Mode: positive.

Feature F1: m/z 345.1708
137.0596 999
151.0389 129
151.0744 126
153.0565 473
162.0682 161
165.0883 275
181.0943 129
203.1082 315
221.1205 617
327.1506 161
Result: Ion C20H25O5+, likely [M+H]+ of C20H24O5; structure open. It comes off at 213 s.

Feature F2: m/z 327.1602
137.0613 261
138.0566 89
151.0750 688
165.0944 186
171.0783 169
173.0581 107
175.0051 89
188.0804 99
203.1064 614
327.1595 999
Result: Ion C20H23O4+, likely [M+H]+ of C20H22O4; structure open. It comes off at 217 s.
Peak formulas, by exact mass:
- 327.1595 C20H23O4+ precursor
- 203.1064 C13H15O2+
- 151.0750 C9H11O2+
Chance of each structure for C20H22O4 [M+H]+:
- CC=Cc1cc(OC)c2c(c1)C(C)C(c1ccc(O)c(OC)c1)O2: 0.15
- none of these: 0.85

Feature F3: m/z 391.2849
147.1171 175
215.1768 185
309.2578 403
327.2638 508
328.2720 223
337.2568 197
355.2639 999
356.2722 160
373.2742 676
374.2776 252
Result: [M+H]+ of C24H38O4; best candidate, uncertain: 12-Ketolithocholic acid, CC(CCC(=O)O)C1CCC2C3CCC4CC(O)CCC4(C)C3CC(=O)C12C. It comes off at 222 s.
Peak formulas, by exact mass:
- 373.2742 C24H37O3+
- 356.2722 C24H36O2+•
- 355.2639 C24H35O2+
- 309.2578 C23H33+
- 147.1171 C11H15+
Chance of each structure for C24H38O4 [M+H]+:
- 12-Ketolithocholic acid, CC(CCC(=O)O)C1CCC2C3CCC4CC(O)CCC4(C)C3CC(=O)C12C: 0.57
- CC(CCC(=O)O)C1CCC2C3CCC4CCCCC4(C)C3C(=O)C(O)C12C: 0.07
- 3beta-Hydroxy-11-oxo-5beta-cholan-24-oic Acid, CC(CCC(=O)O)C1CCC2C3CCC4CC(O)CCC4(C)C3C(=O)CC12C: 0.04
- 3a,7k-chenodeoxy-cholic-acid, CC(CCC(=O)O)C1CCC2C3C(=O)CC4CC(O)CCC4(C)C3CCC12C: 0.04
- 7beta-Hydroxy-12-oxo-5beta-cholan-24-oic Acid, CC(CCC(=O)O)C1CCC2C3C(O)CC4CCCCC4(C)C3CC(=O)C12C: 0.04
- none of these: 0.24

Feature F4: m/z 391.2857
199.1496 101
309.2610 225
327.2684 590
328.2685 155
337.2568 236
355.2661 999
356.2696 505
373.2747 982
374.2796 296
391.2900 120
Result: [M+H]+ of C24H38O4; best candidate, uncertain: 12-Ketolithocholic acid, CC(CCC(=O)O)C1CCC2C3CCC4CC(O)CCC4(C)C3CC(=O)C12C. It comes off at 223 s.
Peak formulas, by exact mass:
- 373.2747 C24H37O3+
- 356.2696 C24H36O2+•
- 327.2684 C23H35O+
Chance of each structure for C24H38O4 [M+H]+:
- 12-Ketolithocholic acid, CC(CCC(=O)O)C1CCC2C3CCC4CC(O)CCC4(C)C3CC(=O)C12C: 0.58
- CC(CCC(=O)O)C1CCC2C3CCC4CCCCC4(C)C3C(=O)C(O)C12C: 0.07
- 3beta-Hydroxy-11-oxo-5beta-cholan-24-oic Acid, CC(CCC(=O)O)C1CCC2C3CCC4CC(O)CCC4(C)C3C(=O)CC12C: 0.04
- 3a,7k-chenodeoxy-cholic-acid, CC(CCC(=O)O)C1CCC2C3C(=O)CC4CC(O)CCC4(C)C3CCC12C: 0.04
- 7beta-Hydroxy-12-oxo-5beta-cholan-24-oic Acid, CC(CCC(=O)O)C1CCC2C3C(O)CC4CCCCC4(C)C3CC(=O)C12C: 0.04
- none of these: 0.23

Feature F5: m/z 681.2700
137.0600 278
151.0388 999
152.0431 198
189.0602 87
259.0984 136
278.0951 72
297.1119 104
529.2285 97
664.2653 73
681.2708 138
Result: [M+H]+ of C40H40O10; best candidate, uncertain: Ramonanin B, (rel)-, C=C1C(c2ccc(O)c(OC)c2)OC(c2ccc(O)c(OC)c2)C12CCC1=C(C2)C(c2ccc(O)c(OC)c2)OC1c1ccc(O)c(OC)c1. A better scan would help confirm this. It comes off at 223 s.
Peak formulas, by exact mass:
- 681.2708 C40H41O10+ precursor
- 297.1119 C18H17O4+
- 151.0388 C8H7O3+
- 137.0600 C8H9O2+
Chance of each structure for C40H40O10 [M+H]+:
- Ramonanin B, (rel)-, C=C1C(c2ccc(O)c(OC)c2)OC(c2ccc(O)c(OC)c2)C12CCC1=C(C2)C(c2ccc(O)c(OC)c2)OC1c1ccc(O)c(OC)c1: 0.63
- none of these: 0.37

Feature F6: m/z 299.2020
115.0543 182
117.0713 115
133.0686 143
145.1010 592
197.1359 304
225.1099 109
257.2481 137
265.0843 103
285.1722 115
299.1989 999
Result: The ion is C20H27O2+. A better scan would help confirm this. It comes off at 224 s.

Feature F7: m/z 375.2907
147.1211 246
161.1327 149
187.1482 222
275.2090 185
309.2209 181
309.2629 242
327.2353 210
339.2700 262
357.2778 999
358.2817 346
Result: Best ion formula, uncertain: C24H39O3+. Some main peaks are unassigned, so the spectrum may be mixed. It comes off at 232 s.

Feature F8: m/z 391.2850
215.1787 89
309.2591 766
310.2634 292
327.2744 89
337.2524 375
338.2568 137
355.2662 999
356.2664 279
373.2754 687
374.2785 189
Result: [M+H]+ of C24H38O4; best candidate, uncertain: 12-Ketolithocholic acid, CC(CCC(=O)O)C1CCC2C3CCC4CC(O)CCC4(C)C3CC(=O)C12C. Class: Steroids and steroid derivatives. It comes off at 234 s.
Peak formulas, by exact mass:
- 373.2754 C24H37O3+
- 337.2524 C24H33O+
- 309.2591 C23H33+
- 215.1787 C16H23+
Chance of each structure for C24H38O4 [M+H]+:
- 12-Ketolithocholic acid, CC(CCC(=O)O)C1CCC2C3CCC4CC(O)CCC4(C)C3CC(=O)C12C: 0.59
- CC(CCC(=O)O)C1CCC2C3CCC4CCCCC4(C)C3C(=O)C(O)C12C: 0.07
- 3beta-Hydroxy-11-oxo-5beta-cholan-24-oic Acid, CC(CCC(=O)O)C1CCC2C3CCC4CC(O)CCC4(C)C3C(=O)CC12C: 0.04
- 3a,7k-chenodeoxy-cholic-acid, CC(CCC(=O)O)C1CCC2C3C(=O)CC4CC(O)CCC4(C)C3CCC12C: 0.04
- 7beta-Hydroxy-12-oxo-5beta-cholan-24-oic Acid, CC(CCC(=O)O)C1CCC2C3C(O)CC4CCCCC4(C)C3CC(=O)C12C: 0.04
- none of these: 0.22

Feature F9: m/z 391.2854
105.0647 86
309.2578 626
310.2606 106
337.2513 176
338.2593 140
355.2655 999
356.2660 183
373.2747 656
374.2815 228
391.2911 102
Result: The ion is C24H39O4+. A better scan would help confirm this. It comes off at 235 s.
Peak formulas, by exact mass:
- 374.2815 C24H38O3+•
- 373.2747 C24H37O3+
- 338.2593 C24H34O+•
- 337.2513 C24H33O+
- 309.2578 C23H33+
Chance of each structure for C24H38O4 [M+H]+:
- 12-Ketolithocholic acid, CC(CCC(=O)O)C1CCC2C3CCC4CC(O)CCC4(C)C3CC(=O)C12C: 0.10
- 3beta-Hydroxy-11-oxo-5beta-cholan-24-oic Acid, CC(CCC(=O)O)C1CCC2C3CCC4CC(O)CCC4(C)C3C(=O)CC12C: 0.06
- 3a,7k-chenodeoxy-cholic-acid, CC(CCC(=O)O)C1CCC2C3C(=O)CC4CC(O)CCC4(C)C3CCC12C: 0.04
- none of these: 0.80

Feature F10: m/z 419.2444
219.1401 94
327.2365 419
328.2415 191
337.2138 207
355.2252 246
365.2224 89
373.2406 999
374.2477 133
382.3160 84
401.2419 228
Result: The ion is C24H35O6+. A better scan would help confirm this. It comes off at 236 s.

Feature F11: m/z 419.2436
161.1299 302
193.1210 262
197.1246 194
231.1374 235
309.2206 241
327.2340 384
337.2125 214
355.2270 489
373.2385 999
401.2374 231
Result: The ion is C24H35O6+. It comes off at 236 s.

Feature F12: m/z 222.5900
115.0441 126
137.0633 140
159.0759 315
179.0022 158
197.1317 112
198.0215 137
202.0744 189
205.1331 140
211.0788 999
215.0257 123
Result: Unknown. It comes off at 243 s.

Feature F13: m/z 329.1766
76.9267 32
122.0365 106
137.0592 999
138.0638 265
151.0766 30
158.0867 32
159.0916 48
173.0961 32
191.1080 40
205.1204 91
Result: Ion C20H25O4+, likely [M+H]+ of C20H24O4; structure open. A better scan would help confirm this. It comes off at 243 s.
Peak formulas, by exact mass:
- 137.0592 C8H9O2+
- 122.0365 C7H6O2+•
Chance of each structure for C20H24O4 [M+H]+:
- Guaiacin, COc1cc(C2c3cc(O)c(OC)cc3CC(C)C2C)ccc1O: 0.19
- none of these: 0.81

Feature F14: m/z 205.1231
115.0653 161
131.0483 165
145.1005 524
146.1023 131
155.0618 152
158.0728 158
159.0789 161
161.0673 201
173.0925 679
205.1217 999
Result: Best ion formula, uncertain: C13H17O2+. It comes off at 244 s.

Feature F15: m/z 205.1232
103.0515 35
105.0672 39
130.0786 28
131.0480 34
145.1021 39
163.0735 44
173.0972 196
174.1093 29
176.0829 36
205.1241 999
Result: Precursor loses CH4O to 173.0972, C2H4O2 to 145.1021. By mass alone: 145.1021 C11H13+. It comes off at 246 s.

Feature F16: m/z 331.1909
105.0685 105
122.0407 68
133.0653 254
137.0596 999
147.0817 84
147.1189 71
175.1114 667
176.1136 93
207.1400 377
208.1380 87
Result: Ion C20H27O4+, likely [M+H]+ of C20H26O4; structure open. A better scan would help confirm this. It comes off at 255 s.
Peak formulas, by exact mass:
- 175.1114 C12H15O+
- 137.0596 C8H9O2+
- 133.0653 C9H9O+
Chance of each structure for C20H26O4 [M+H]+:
- Carnosol, CC(C)c1cc2c(c(O)c1O)C13CCCC(C)(C)C1CC2OC3=O: 0.43
- CC(C)c1cc(O)c2c(c1O)C1CC3C(C)(C)CCCC23C(=O)O1: 0.05
- none of these: 0.52

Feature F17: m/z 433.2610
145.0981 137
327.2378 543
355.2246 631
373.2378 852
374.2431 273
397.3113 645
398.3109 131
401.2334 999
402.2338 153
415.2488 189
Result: Best ion formula, uncertain: C25H37O6+. A better scan would help confirm this. It comes off at 258 s.
Peak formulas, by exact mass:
- 415.2488 C25H35O5+
- 401.2334 C24H33O5+
- 373.2378 C23H33O4+
- 355.2246 C23H31O3+

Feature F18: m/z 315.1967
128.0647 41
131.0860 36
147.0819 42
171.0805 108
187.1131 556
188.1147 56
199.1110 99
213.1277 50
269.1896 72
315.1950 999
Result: The ion is C20H27O3+. A better scan would help confirm this. It comes off at 268 s.

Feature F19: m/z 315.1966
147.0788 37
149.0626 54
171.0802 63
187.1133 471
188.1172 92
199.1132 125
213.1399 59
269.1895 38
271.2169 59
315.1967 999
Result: The ion is C20H27O3+. A better scan would help confirm this. It comes off at 269 s.

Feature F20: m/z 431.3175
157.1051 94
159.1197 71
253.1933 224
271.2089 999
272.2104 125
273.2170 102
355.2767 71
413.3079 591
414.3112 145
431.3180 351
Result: The ion is C27H43O4+. A better scan would help confirm this. It comes off at 296 s.

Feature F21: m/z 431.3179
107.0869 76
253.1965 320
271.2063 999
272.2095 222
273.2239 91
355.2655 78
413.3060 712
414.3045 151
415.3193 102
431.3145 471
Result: The ion is C27H43O4+. A better scan would help confirm this. It comes off at 298 s.
Peak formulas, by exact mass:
- 431.3145 C27H43O4+ precursor
- 413.3060 C27H41O3+
- 271.2063 C19H27O+
- 253.1965 C19H25+

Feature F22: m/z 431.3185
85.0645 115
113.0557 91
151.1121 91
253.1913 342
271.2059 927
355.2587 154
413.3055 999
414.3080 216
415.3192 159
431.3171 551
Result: Best ion formula, uncertain: C27H43O4+. It comes off at 298 s.
Peak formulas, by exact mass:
- 431.3171 C27H43O4+ precursor
- 413.3055 C27H41O3+
- 271.2059 C19H27O+
- 151.1121 C10H15O+
- 85.0645 C5H9O+

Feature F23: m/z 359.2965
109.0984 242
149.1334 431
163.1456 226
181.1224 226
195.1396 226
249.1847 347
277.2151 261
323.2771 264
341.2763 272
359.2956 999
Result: Best ion formula, uncertain: C24H39O2+. It comes off at 303 s.

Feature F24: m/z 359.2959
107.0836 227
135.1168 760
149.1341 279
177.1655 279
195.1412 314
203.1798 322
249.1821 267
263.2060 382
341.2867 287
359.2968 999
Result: Best ion formula, uncertain: C24H39O2+. A better scan would help confirm this. It comes off at 305 s.

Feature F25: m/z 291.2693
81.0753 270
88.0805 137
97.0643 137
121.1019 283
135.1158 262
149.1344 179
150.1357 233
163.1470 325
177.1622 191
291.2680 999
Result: The ion is C20H35O+. It comes off at 306 s.

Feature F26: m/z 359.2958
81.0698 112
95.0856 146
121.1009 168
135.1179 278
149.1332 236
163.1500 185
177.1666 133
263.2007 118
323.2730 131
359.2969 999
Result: The ion is C24H39O2+. Class: Steroids and steroid derivatives. It comes off at 311 s.
Peak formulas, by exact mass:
- 359.2969 C24H39O2+ precursor
- 323.2730 C24H35+
- 263.2007 C17H27O2+
- 149.1332 C11H17+
- 121.1009 C9H13+
- 95.0856 C7H11+
- 81.0698 C6H9+

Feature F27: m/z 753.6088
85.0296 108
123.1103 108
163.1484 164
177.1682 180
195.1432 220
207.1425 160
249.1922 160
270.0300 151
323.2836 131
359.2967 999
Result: The ion is C48H81O6+. A better scan would help confirm this. It comes off at 313 s.

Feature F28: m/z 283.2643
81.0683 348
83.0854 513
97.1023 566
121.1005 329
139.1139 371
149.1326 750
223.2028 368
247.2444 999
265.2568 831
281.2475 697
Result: The ion is C18H35O2+. It comes off at 324 s.

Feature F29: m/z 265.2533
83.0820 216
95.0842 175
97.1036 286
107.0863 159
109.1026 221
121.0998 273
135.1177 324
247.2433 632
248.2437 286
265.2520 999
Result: The ion is C18H33O+. A better scan would help confirm this. It comes off at 325 s.

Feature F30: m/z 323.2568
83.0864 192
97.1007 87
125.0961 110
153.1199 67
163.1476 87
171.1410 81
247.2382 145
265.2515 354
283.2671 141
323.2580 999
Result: Best ion formula, uncertain: C20H35O3+. It comes off at 325 s.
